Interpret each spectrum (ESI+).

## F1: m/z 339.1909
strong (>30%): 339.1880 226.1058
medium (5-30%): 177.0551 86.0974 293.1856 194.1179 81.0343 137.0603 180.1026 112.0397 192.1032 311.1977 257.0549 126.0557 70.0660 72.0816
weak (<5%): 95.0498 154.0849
Neutral losses: CO to 311.1977. Low-mass fragments fit 126.0557 C6H8NO2+, 112.0397 C5H6NO2+, 95.0498 C6H7O+, 86.0974 C5H12N+, 81.0343 C5H5O+, 72.0816 C4H10N+, 70.0660 C4H8N+. Commonly read as 86.0974 (leucine or isoleucine immonium), though other structures fit. RT = 9.5 min

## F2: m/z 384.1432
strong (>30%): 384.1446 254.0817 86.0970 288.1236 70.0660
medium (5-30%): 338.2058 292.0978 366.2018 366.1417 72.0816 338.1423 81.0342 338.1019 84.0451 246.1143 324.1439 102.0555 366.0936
Neutral losses: C2H6O to 338.1019. Low-mass fragments fit 102.0555 C4H8NO2+, 86.0970 C5H12N+, 84.0451 C4H6NO+, 81.0342 C5H5O+, 72.0816 C4H10N+, 70.0660 C4H8N+. Commonly read as 86.0970 (leucine or isoleucine immonium), 84.0451 (glutamate or glutamine fragment), 70.0660 (proline immonium), though other structures fit. Ranked ion formulas (unconfirmed): C21H22NO6+ 0.27. RT = 9.5 min

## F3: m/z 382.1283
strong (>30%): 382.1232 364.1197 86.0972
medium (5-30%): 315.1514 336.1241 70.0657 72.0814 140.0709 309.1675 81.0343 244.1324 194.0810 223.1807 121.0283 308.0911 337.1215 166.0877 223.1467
Neutral losses: H2O to 364.1197, CH2O2 to 336.1241. Low-mass fragments fit 140.0709 C7H10NO2+, 86.0972 C5H12N+, 81.0343 C5H5O+, 72.0814 C4H10N+, 70.0657 C4H8N+. Commonly read as 86.0972 (leucine or isoleucine immonium), 70.0657 (proline immonium), though other structures fit. RT = 9.5 min

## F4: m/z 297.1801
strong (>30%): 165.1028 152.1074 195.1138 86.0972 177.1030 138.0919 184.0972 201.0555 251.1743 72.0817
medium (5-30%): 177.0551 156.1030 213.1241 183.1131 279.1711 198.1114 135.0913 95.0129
Ion formula probably C15H25N2O4+. This scan alone may not settle the call. RT = 9.6 min.
Peaks:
72.0817 C4H10N+
86.0972 C5H12N+
95.0129 C5H3O2+
138.0919 C8H12NO+
152.1074 C9H14NO+
156.1030 C8H14NO2+
165.1028 C9H13N2O+
177.1030 C10H13N2O+
183.1131 C9H15N2O2+
184.0972 C9H14NO3+
195.1138 C10H15N2O2+
213.1241 C10H17N2O3+ loss of C5H8O
279.1711 C15H23N2O3+ loss of H2O

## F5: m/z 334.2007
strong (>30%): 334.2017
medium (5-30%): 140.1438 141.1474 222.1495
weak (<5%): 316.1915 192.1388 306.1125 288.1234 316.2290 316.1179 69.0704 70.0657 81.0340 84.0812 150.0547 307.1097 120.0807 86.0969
Ion formula probably C19H28NO4+. RT = 9.6 min.
Peaks:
69.0704 C5H9+
70.0657 C4H8N+
81.0340 C5H5O+
84.0812 C5H10N+
86.0969 C5H12N+
120.0807 C8H10N+
140.1438 C9H18N+
150.0547 C8H8NO2+
192.1388 C12H18NO+
222.1495 C13H20NO2+
316.1915 C19H26NO3+ loss of H2O
334.2017 precursor

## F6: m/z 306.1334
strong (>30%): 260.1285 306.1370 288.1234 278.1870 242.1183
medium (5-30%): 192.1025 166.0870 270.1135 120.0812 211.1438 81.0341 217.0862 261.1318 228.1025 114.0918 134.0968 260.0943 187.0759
Neutral losses: H2O to 288.1234, 2 H2O to 270.1135, CH2O2 to 260.1285, CH2O2 + H2O to 242.1183. Low-mass fragments fit 134.0968 C9H12N+, 120.0812 C8H10N+, 114.0918 C6H12NO+, 81.0341 C5H5O+. RT = 9.6 min

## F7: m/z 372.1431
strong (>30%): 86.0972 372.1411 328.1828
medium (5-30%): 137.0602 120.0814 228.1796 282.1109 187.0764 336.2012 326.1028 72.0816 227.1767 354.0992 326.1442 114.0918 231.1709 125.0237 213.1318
Neutral losses: C2H6O to 326.1028. Low-mass fragments fit 125.0237 C6H5O3+, 120.0814 C8H10N+, 114.0918 C6H12NO+, 86.0972 C5H12N+, 72.0816 C4H10N+. Commonly read as 120.0814 (phenylalanine immonium), 86.0972 (leucine or isoleucine immonium), though other structures fit. RT = 9.5 min

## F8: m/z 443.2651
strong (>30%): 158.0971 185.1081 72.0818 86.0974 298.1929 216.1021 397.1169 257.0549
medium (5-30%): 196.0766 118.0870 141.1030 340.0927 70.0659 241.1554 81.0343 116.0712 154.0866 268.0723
Low-mass fragments fit 158.0971 C11H12N+, 154.0866 C8H12NO2+, 141.1030 C7H13N2O+, 118.0870 C5H12NO2+, 116.0712 C5H10NO2+, 86.0974 C5H12N+, 81.0343 C5H5O+, 70.0659 C4H8N+. Commonly read as 86.0974 (leucine or isoleucine immonium), 70.0659 (proline immonium), though other structures fit. RT = 9.5 min

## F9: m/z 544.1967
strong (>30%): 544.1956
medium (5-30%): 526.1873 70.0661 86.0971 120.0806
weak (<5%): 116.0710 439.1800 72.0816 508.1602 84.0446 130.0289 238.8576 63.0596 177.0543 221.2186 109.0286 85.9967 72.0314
Neutral losses: H2O to 526.1873. Low-mass fragments fit 116.0710 C5H10NO2+, 109.0286 C6H5O2+, 86.0971 C5H12N+, 84.0446 C4H6NO+, 72.0816 C4H10N+, 70.0661 C4H8N+. Commonly read as 86.0971 (leucine or isoleucine immonium), 70.0661 (proline immonium), though other structures fit. RT = 9.6 min

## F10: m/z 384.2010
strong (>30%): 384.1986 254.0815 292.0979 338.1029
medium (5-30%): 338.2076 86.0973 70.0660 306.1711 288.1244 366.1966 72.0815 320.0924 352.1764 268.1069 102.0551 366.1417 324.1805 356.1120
Neutral losses: CH4O to 352.1764, C2H4O2 to 324.1805. Low-mass fragments fit 102.0551 C4H8NO2+, 86.0973 C5H12N+, 72.0815 C4H10N+, 70.0660 C4H8N+. Commonly read as 86.0973 (leucine or isoleucine immonium), 70.0660 (proline immonium), though other structures fit. RT = 9.6 min

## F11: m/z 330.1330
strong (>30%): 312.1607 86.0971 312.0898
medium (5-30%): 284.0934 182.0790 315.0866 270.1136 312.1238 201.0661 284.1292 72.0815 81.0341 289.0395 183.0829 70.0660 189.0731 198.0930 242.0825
Neutral losses: H2O to 312.1238, CH2O2 to 284.1292, C2H6O to 284.0934, C2H4O2 to 270.1136. Low-mass fragments fit 86.0971 C5H12N+, 81.0341 C5H5O+, 72.0815 C4H10N+, 70.0660 C4H8N+. Commonly read as 86.0971 (leucine or isoleucine immonium), though other structures fit. RT = 9.5 min

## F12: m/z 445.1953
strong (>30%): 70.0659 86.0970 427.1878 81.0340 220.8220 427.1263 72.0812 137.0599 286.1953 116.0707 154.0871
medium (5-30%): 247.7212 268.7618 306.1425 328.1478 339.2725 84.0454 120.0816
Neutral losses: H2O to 427.1878. Low-mass fragments fit 154.0871 C8H12NO2+, 120.0816 C8H10N+, 116.0707 C5H10NO2+, 86.0970 C5H12N+, 84.0454 C4H6NO+, 81.0340 C5H5O+, 72.0812 C4H10N+, 70.0659 C4H8N+. Commonly read as 120.0816 (phenylalanine immonium), 86.0970 (leucine or isoleucine immonium), 84.0454 (glutamate or glutamine fragment), though other structures fit. RT = 9.5 min

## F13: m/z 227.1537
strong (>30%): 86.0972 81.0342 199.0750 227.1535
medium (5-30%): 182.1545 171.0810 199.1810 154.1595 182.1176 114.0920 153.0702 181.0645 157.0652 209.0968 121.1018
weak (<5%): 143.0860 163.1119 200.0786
Low-mass fragments fit 154.1595 C10H20N+, 121.1018 C9H13+, 86.0972 C5H12N+. Commonly read as 86.0972 (leucine or isoleucine immonium), though other structures fit. RT = 9.5 min

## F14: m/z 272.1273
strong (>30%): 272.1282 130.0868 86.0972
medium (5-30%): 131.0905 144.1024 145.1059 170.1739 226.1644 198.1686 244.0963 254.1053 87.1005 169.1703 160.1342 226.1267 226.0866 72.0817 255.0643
Neutral losses: C2H4 to 244.0963, C2H6O to 226.0866. Low-mass fragments fit 160.1342 C8H18NO2+, 144.1024 C7H14NO2+, 130.0868 C6H12NO2+, 86.0972 C5H12N+, 72.0817 C4H10N+. Commonly read as 86.0972 (leucine or isoleucine immonium), though other structures fit. RT = 9.5 min

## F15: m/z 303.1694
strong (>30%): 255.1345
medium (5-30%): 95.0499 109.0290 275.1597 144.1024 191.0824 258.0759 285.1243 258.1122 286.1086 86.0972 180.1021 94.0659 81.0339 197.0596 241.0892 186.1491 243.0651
Neutral losses: C2H7N to 258.1122. Low-mass fragments fit 144.1024 C7H14NO2+, 109.0290 C6H5O2+, 95.0499 C6H7O+, 94.0659 C6H8N+, 86.0972 C5H12N+, 81.0339 C5H5O+. RT = 9.6 min

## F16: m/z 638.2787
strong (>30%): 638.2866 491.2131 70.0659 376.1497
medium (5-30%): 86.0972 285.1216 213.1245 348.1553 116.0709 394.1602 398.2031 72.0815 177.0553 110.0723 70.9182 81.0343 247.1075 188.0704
Low-mass fragments fit 116.0709 C5H10NO2+, 86.0972 C5H12N+, 81.0343 C5H5O+, 72.0815 C4H10N+, 70.0659 C4H8N+. Commonly read as 86.0972 (leucine or isoleucine immonium), 70.0659 (proline immonium), though other structures fit. RT = 9.6 min

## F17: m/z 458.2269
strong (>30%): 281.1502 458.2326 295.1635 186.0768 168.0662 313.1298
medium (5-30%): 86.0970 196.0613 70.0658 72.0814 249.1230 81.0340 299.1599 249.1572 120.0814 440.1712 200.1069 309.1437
Low-mass fragments fit 168.0662 C8H10NO3+, 120.0814 C8H10N+, 86.0970 C5H12N+, 81.0340 C5H5O+, 72.0814 C4H10N+, 70.0658 C4H8N+. Commonly read as 86.0970 (leucine or isoleucine immonium), 70.0658 (proline immonium), though other structures fit. RT = 9.6 min

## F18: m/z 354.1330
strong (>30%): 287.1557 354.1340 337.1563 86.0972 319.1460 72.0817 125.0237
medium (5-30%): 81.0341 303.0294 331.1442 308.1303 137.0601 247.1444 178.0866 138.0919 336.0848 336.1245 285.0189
Ion formula probably C20H20NO5+. May be an in-source fragment. RT = 9.5 min

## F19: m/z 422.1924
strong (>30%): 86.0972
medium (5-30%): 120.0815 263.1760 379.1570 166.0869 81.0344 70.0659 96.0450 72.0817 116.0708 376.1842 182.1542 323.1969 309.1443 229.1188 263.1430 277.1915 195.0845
Ranked ion formulas (unconfirmed): C20H28N3O7+ 0.73. If right, neutral C20H27N3O7, [M+H]+. Under C20H28N3O7+: main product ions: 323.1969 C17H27N2O4+, 277.1915 C16H25N2O2+, 263.1760 C15H23N2O2+, 229.1188 C10H17N2O4+, 182.1542 C11H20NO+, 166.0869 C9H12NO2+, 120.0815 C8H10N+, 116.0708 C5H10NO2+, 96.0450 C5H6NO+, 86.0972 C5H12N+, 81.0344 C5H5O+, 72.0817 C4H10N+, 70.0659 C4H8N+. RT = 9.6 min

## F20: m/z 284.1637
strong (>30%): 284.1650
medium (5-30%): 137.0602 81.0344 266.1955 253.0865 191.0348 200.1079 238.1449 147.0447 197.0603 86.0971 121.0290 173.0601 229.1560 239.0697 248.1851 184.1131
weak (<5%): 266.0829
Low-mass fragments fit 86.0971 C5H12N+, 81.0344 C5H5O+. Commonly read as 86.0971 (leucine or isoleucine immonium), though other structures fit. RT = 9.6 min

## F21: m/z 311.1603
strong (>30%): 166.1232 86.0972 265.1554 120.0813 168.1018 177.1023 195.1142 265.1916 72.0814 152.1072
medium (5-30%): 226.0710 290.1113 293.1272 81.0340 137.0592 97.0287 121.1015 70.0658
Ion formula probably C15H23N2O5+. RT = 9.6 min.
Peaks:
70.0658 C4H8N+
72.0814 C4H10N+
81.0340 C5H5O+
86.0972 C5H12N+
97.0287 C5H5O2+
120.0813 C8H10N+
121.1015 C9H13+
152.1072 C9H14NO+
166.1232 C10H16NO+
168.1018 C9H14NO2+
177.1023 C10H13N2O+
195.1142 C10H15N2O2+
265.1554 C14H21N2O3+ loss of CH2O2
293.1272 C15H19NO5+•

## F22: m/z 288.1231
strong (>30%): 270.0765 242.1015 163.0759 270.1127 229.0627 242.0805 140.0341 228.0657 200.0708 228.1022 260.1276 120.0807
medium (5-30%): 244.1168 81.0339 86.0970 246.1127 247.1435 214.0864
Ion C16H18NO4+, likely [M+H]+ of C16H17NO4; structure open. RT = 9.6 min.
Peaks:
81.0339 C5H5O+
86.0970 C5H12N+
120.0807 C8H10N+
140.0341 C6H6NO3+
163.0759 C10H11O2+
200.0708 C12H10NO2+ loss of C4H8O2
214.0864 C13H12NO2+ loss of C3H6O2
228.0657 C13H10NO3+ loss of C3H8O
228.1022 C14H14NO2+ loss of C2H4O2
246.1127 C14H16NO3+ loss of C2H2O
270.1127 C16H16NO3+ loss of H2O
Structure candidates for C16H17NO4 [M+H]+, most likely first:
Noroxymorphone, O=C1CCC2(O)C3Cc4ccc(O)c5c4C2(CCN3)C1O5: 0.12
Hamayne, OC1C=CC23c4cc5c(cc4CN(CC2O)C3C1)OCO5: 0.07
none of these: 0.81

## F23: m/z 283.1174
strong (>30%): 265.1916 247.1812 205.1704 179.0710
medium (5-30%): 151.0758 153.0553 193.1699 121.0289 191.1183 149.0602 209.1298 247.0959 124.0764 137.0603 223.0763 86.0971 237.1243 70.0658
Neutral losses: C5H8O4 to 151.0758. Low-mass fragments fit 153.0553 C8H9O3+, 124.0764 C7H10NO+, 86.0971 C5H12N+, 70.0658 C4H8N+. RT = 9.6 min

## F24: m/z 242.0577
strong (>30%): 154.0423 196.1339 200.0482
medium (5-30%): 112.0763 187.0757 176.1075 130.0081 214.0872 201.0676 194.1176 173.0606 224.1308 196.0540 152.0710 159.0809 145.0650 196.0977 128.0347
Neutral losses: C2H2O to 200.0482. Low-mass fragments fit 152.0710 C8H10NO2+, 128.0347 C5H6NO3+, 112.0763 C6H10NO+. RT = 9.6 min

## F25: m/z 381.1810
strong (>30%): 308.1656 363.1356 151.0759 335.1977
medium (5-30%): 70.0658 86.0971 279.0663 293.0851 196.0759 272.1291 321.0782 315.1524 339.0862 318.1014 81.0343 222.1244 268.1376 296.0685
Low-mass fragments fit 86.0971 C5H12N+, 81.0343 C5H5O+, 70.0658 C4H8N+. Commonly read as 86.0971 (leucine or isoleucine immonium), 70.0658 (proline immonium), though other structures fit. RT = 9.6 min

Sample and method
Source given for the study: cereal vinegar sediment (food)
Instrument: Q Exactive HF-X
Method: positive mode, HSS T3, Q Exactive HF-X
Extract: 80% methanol
Material: cereal vinegar sediment
Project: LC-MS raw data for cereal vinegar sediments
